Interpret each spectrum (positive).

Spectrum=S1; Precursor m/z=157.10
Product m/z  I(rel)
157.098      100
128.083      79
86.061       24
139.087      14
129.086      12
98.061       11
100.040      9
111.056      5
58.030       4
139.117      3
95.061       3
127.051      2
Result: Small ions: 100.040 C4H6NO2+, 98.061 C5H8NO+, 86.061 C4H8NO+. RT = 338 s

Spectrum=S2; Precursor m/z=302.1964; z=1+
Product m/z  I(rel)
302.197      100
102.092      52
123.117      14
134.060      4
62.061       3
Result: Small ions: 123.117 C9H15+, 102.092 C5H12NO+. RT = 338 s

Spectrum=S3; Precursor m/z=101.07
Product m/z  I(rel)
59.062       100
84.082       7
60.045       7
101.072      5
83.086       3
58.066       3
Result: Small ions: 59.062 C2H7N2+. RT = 339 s

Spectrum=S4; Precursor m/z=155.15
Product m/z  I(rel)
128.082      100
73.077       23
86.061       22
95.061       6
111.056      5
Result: Unassigned. RT = 340 s

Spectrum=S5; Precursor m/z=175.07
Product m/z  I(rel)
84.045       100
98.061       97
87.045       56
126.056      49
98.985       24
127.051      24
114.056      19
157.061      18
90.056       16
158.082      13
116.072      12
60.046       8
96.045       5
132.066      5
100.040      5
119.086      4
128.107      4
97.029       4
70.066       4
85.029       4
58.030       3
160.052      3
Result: Small ions: 157.061 C6H9N2O3+, 90.056 C3H8NO2+, 60.046 C2H6NO+. RT = 341 s

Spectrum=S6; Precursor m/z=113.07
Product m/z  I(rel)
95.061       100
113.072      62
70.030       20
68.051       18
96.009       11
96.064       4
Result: Small ions: 95.061 C5H7N2+. RT = 342 s

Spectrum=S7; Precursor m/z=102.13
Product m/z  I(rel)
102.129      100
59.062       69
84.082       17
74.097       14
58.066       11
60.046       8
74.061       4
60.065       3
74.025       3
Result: Small ions: 74.097 C4H12N+, 58.066 C3H8N+. RT = 342 s

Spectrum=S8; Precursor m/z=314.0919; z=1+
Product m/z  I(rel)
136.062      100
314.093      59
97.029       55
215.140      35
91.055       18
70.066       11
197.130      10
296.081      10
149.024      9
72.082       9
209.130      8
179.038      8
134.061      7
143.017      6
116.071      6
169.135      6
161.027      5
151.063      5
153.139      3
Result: Small ions: 116.071 C5H10NO2+, 97.029 C5H5O2+, 91.055 C7H7+, 72.082 C4H10N+. RT = 342 s

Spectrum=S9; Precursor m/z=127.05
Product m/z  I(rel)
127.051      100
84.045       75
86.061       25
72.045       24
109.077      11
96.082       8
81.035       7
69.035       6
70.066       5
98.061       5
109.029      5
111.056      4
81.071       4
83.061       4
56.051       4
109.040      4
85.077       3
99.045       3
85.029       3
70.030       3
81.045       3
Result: Small ions: 111.056 C5H7N2O+, 84.045 C4H6NO+, 81.035 C5H5O+, 72.045 C3H6NO+, 69.035 C4H5O+. RT = 344 s

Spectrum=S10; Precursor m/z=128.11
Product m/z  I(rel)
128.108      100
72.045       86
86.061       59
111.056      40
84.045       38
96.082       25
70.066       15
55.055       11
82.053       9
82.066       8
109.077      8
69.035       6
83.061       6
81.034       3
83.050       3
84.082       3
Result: Small ions: 82.066 C5H8N+, 72.045 C3H6NO+, 70.066 C4H8N+, 69.035 C4H5O+. RT = 346 s

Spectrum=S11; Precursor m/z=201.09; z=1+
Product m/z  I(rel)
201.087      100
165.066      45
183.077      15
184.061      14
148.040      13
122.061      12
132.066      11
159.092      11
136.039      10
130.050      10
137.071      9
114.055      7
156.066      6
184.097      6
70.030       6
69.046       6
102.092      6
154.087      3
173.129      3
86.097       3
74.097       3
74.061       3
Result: Small ions: 159.092 C10H11N2+, 86.097 C5H12N+, 74.097 C4H12N+, 69.046 C3H5N2+. RT = 346 s

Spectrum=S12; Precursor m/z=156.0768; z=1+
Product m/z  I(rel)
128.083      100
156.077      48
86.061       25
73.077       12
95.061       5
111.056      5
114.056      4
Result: Small ions: 95.061 C5H7N2+, 86.061 C4H8NO+, 73.077 C3H9N2+. RT = 348 s

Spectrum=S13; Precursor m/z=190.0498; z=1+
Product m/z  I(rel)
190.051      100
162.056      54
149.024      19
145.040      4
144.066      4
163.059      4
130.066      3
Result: Small ions: 130.066 C9H8N+. RT = 348 s

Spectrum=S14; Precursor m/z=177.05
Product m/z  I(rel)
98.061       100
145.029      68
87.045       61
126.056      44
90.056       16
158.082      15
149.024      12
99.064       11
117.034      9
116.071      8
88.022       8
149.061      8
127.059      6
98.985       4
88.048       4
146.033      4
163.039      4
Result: Small ions: 126.056 C6H8NO2+, 98.061 C5H8NO+, 90.056 C3H8NO2+. RT = 349 s

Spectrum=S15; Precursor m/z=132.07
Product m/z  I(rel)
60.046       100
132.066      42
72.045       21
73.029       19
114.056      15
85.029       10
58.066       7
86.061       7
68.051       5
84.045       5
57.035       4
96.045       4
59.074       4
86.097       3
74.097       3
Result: No confident match or formula. RT = 351 s

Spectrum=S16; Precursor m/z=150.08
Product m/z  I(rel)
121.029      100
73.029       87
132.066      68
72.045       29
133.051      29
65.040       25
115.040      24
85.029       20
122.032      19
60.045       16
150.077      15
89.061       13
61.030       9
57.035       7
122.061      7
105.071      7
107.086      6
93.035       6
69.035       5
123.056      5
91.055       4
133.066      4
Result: Small ions: 122.061 C7H8NO+, 105.071 C8H9+, 93.035 C6H5O+. RT = 352 s

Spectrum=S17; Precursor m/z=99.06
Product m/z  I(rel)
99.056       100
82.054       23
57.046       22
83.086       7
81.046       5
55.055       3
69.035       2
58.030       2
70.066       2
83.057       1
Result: Not annotated. RT = 353 s

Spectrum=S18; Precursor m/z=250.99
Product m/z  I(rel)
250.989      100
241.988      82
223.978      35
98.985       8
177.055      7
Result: Likely inorganic or metal-containing ion. RT = 354 s

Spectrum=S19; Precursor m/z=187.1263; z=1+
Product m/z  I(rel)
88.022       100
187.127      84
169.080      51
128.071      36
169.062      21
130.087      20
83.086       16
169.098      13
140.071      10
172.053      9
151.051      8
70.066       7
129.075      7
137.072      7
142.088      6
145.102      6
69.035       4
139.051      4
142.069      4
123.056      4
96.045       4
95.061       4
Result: Small ions: 83.086 C6H11+, 70.066 C4H8N+. RT = 354 s

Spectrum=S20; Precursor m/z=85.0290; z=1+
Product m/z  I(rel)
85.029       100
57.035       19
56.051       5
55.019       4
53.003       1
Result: Small ions: 57.035 C3H5O+, 55.019 C3H3O+. RT = 355 s

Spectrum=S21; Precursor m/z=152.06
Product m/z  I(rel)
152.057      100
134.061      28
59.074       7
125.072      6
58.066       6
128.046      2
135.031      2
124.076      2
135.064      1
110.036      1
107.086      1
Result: Small ions: 58.066 C3H8N+. RT = 355 s

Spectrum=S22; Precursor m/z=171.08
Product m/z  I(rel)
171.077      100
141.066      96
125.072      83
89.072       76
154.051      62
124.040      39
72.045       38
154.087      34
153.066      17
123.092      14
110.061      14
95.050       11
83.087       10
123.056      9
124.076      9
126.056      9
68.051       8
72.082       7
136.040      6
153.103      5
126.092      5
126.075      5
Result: Small ions: 95.050 C6H7O+, 83.087 C6H11+. RT = 358 s

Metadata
Mass spectrometer: Q Exactive
Preparation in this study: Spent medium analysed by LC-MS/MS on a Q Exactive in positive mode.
Sample metadata: method: Q Exactive, positive mode, LC-MS/MS; material: spent medium; run type: medium control; treatment: no bacteria (control)
Dataset: Avena isolates exudates uptake
